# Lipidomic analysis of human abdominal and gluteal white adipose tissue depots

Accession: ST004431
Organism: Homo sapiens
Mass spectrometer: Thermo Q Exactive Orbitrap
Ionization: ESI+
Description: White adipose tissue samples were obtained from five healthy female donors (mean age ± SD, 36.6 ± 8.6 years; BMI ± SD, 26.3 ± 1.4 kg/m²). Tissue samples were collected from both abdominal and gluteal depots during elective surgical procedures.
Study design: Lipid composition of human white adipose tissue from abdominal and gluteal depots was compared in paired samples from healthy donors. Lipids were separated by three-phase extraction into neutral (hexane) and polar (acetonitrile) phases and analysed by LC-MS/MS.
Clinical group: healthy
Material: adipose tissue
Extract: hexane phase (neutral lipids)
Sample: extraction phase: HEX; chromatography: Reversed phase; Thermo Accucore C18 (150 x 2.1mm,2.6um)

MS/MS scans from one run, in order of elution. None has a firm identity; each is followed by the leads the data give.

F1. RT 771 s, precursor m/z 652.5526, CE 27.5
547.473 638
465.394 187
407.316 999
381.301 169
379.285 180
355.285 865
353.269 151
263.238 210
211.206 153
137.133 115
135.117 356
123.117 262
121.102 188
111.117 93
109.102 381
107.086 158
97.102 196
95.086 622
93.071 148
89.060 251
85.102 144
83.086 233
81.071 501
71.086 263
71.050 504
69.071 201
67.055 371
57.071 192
Best ion formula, uncertain: C39H74NO6+.
Annotated peaks: 57.071 C4H9+ | 67.055 C5H7+ | 69.071 C5H9+ | 71.050 C4H7O+ | 71.086 C5H11+ | 81.071 C6H9+ | 83.086 C6H11+ | 85.102 C6H13+ | 93.071 C7H9+ | 95.086 C7H11+ | 97.102 C7H13+ | 107.086 C8H11+ | 109.102 C8H13+ | 111.117 C8H15+ | 211.206 C14H27O+ | 263.238 C18H31O+ | 353.269 C21H37O4+ | 355.285 C21H39O4+ | 379.285 C23H39O4+ | 381.301 C23H41O4+ | 407.316 C25H43O4+ | 465.394 C29H53O4+ | 547.473 C35H63O4+

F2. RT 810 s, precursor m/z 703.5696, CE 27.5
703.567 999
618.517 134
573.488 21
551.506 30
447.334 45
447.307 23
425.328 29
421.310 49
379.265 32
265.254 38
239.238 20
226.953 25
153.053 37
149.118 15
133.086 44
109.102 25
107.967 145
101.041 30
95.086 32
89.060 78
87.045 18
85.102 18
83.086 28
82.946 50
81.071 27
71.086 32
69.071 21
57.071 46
By mass alone: 133.086 C6H13O3+, 109.102 C8H13+, 95.086 C7H11+, 89.060 C4H9O2+, 87.045 C4H7O2+, 85.102 C6H13+, 83.086 C6H11+, 81.071 C6H9+, 71.086 C5H11+, 69.071 C5H9+. Possible markers: 133.086 (polyethylene glycol unit), 89.060 (polyethylene glycol unit).

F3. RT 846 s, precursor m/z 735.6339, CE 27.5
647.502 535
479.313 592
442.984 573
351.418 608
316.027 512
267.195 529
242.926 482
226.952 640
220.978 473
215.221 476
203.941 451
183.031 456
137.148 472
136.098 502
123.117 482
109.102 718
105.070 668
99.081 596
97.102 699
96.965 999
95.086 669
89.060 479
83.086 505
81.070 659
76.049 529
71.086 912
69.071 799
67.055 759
Best ion formula, uncertain: C45H84NO6+. The selected precursor is its M+1 isotope peak.

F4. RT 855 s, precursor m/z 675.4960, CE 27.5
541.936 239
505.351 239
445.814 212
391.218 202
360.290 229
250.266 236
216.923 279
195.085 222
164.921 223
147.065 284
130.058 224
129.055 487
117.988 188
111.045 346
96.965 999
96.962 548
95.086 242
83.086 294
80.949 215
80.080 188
Best ion formula, uncertain: C39H72KO6+. This ion alone may not settle the call. Much of the strong signal is not assigned to this ion.

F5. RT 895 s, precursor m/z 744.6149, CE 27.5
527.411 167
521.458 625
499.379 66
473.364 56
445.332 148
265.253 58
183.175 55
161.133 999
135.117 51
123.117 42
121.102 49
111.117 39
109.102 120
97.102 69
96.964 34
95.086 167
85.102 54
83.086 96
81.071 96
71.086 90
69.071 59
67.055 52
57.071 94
C46H82NO6+; most likely C46H78O6 as [M+NH4]+. No structure assigned.
Annotated peaks: 57.071 C4H9+ | 67.055 C5H7+ | 69.071 C5H9+ | 71.086 C5H11+ | 81.071 C6H9+ | 83.086 C6H11+ | 85.102 C6H13+ | 95.086 C7H11+ | 97.102 C7H13+ | 109.102 C8H13+ | 161.133 C12H17+ | 183.175 C12H23O+ | 265.253 C18H33O+ | 445.332 C28H45O4+ | 473.364 C30H49O4+ | 499.379 C32H51O4+ | 521.458 C33H61O4+ | 527.411 C34H55O4+

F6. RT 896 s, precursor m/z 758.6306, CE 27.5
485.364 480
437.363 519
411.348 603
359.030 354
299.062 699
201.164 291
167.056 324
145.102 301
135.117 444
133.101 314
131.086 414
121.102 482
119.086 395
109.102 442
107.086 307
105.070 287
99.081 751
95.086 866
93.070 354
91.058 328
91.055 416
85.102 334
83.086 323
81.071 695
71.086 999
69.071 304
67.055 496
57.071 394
Best ion formula, uncertain: C47H84NO6+.
Annotated peaks: 57.071 C4H9+ | 67.055 C5H7+ | 69.071 C5H9+ | 71.086 C5H11+ | 81.071 C6H9+ | 83.086 C6H11+ | 85.102 C6H13+ | 91.055 C7H7+ | 93.070 C7H9+ | 95.086 C7H11+ | 99.081 C6H11O+ | 105.070 C8H9+ | 107.086 C8H11+ | 109.102 C8H13+ | 119.086 C9H11+ | 131.086 C10H11+ | 133.101 C10H13+ | 145.102 C11H13+ | 167.056 C5H11O6+ | 201.164 C15H21+ | 411.348 C25H47O4+ | 437.363 C27H49O4+ | 485.364 C31H49O4+

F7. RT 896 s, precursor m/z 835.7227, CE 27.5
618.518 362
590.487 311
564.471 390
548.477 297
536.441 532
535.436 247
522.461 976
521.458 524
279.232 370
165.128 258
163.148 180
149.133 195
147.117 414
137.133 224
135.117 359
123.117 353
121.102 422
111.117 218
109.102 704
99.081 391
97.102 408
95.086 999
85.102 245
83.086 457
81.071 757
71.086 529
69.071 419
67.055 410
Best ion formula, uncertain: C51H96NO7+.

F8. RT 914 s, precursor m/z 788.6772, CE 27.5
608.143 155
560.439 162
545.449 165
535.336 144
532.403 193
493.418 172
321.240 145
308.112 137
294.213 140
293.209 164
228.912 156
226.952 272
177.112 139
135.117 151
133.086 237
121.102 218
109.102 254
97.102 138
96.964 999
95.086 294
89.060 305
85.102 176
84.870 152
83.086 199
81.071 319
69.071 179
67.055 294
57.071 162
Best ion formula, uncertain: C49H90NO6+.

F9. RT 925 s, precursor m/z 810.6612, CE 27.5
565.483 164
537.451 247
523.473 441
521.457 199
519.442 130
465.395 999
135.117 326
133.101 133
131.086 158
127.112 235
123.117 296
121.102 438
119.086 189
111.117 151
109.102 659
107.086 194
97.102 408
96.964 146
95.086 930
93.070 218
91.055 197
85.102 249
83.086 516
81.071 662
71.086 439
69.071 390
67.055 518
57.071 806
C51H88NO6+; most likely C51H84O6 as [M+NH4]+. No structure assigned.
Annotated peaks: 57.071 C4H9+ | 67.055 C5H7+ | 69.071 C5H9+ | 71.086 C5H11+ | 81.071 C6H9+ | 83.086 C6H11+ | 85.102 C6H13+ | 91.055 C7H7+ | 93.070 C7H9+ | 95.086 C7H11+ | 97.102 C7H13+ | 107.086 C8H11+ | 109.102 C8H13+ | 111.117 C8H15+ | 119.086 C9H11+ | 127.112 C8H15O+ | 131.086 C10H11+ | 133.101 C10H13+ | 465.395 C29H53O4+ | 519.442 C33H59O4+ | 523.473 C33H63O4+

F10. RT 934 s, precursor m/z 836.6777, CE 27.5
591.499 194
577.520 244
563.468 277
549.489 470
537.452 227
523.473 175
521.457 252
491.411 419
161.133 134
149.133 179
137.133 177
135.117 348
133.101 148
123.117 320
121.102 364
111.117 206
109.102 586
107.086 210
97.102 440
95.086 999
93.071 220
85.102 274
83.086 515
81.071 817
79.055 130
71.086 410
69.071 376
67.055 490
Best ion formula, uncertain: C53H90NO6+. The spectrum may be mixed.
Annotated peaks: 67.055 C5H7+ | 69.071 C5H9+ | 71.086 C5H11+ | 79.055 C6H7+ | 81.071 C6H9+ | 83.086 C6H11+ | 85.102 C6H13+ | 93.071 C7H9+ | 95.086 C7H11+ | 97.102 C7H13+ | 107.086 C8H11+ | 109.102 C8H13+ | 111.117 C8H15+ | 133.101 C10H13+ | 161.133 C12H17+ | 491.411 C31H55O4+ | 521.457 C33H61O4+ | 523.473 C33H63O4+ | 549.489 C35H65O4+ | 577.520 C37H69O4+

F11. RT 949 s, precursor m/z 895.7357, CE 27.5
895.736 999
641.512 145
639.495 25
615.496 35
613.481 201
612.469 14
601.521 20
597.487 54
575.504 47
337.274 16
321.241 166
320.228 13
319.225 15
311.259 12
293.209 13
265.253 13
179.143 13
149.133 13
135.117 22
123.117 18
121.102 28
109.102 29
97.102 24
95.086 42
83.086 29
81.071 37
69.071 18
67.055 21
Best ion formula, uncertain: C55H100NaO7+.
Annotated peaks: 67.055 C5H7+ | 69.071 C5H9+ | 81.071 C6H9+ | 83.086 C6H11+ | 95.086 C7H11+ | 97.102 C7H13+ | 109.102 C8H13+ | 179.143 C12H19O+ | 265.253 C18H33O+ | 293.209 C16H30NaO3+ | 311.259 C19H35O3+ | 319.225 C18H32NaO3+ | 321.241 C18H34NaO3+ | 337.274 C19H38NaO3+ | 597.487 C37H66NaO4+ | 613.481 C37H66NaO5+ | 895.736 C55H100NaO7+ precursor

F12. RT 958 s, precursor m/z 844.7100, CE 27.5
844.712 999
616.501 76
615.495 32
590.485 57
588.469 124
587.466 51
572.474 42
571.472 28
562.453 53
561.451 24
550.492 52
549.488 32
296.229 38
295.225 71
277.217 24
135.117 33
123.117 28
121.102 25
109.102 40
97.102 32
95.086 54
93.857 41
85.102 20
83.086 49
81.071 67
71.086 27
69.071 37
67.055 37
Ion formula C51H96NaO7+; adduct and structure open. Likely class: Glycerolipids. The selected precursor is its M+1 isotope peak.

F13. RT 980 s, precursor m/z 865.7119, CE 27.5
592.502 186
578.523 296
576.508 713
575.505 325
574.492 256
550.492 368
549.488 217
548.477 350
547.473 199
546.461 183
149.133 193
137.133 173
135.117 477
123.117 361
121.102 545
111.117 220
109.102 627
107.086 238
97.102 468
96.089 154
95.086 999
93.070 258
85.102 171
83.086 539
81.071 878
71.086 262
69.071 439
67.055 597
Best ion formula, uncertain: C55H94NO6+. The spectrum may be mixed.

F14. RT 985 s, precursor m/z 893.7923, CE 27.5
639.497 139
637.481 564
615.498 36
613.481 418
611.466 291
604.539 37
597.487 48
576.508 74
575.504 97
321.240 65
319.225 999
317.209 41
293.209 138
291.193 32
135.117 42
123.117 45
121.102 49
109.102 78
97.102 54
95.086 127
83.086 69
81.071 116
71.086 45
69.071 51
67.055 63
By mass alone: 109.102 C8H13+, 97.102 C7H13+, 95.086 C7H11+, 83.086 C6H11+, 81.071 C6H9+, 69.071 C5H9+, 67.055 C5H7+. The spectrum may be mixed.

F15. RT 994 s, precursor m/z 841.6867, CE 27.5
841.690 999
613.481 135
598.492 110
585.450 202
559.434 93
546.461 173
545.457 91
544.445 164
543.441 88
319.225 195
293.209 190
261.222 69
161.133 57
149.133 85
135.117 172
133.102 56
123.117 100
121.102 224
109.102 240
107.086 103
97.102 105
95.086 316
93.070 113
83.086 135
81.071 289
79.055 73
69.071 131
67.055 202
Best ion formula, uncertain: C51H94NaO7+.
Annotated peaks: 67.055 C5H7+ | 69.071 C5H9+ | 79.055 C6H7+ | 81.071 C6H9+ | 83.086 C6H11+ | 93.070 C7H9+ | 95.086 C7H11+ | 97.102 C7H13+ | 107.086 C8H11+ | 109.102 C8H13+ | 133.102 C10H13+ | 161.133 C12H17+ | 261.222 C18H29O+ | 293.209 C16H30NaO3+ | 319.225 C18H32NaO3+ | 559.434 C33H60NaO5+ | 585.450 C35H62NaO5+ | 613.481 C37H66NaO5+ | 841.690 C51H94NaO7+ precursor
